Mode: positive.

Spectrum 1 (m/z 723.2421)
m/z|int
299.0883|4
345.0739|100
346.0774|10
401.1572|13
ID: Tentative formulas, best first: C39H40NaO12+ (100% of fragment height). RT 375 s.

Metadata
Acquired on: Q-Exactive plus
Study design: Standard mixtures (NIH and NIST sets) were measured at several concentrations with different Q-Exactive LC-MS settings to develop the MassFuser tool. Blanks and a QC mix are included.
Run details: method: MS1 resolution 17K, TOP8; dose: concentration level 1; material: NIH standard mixture; run type: standard
Title: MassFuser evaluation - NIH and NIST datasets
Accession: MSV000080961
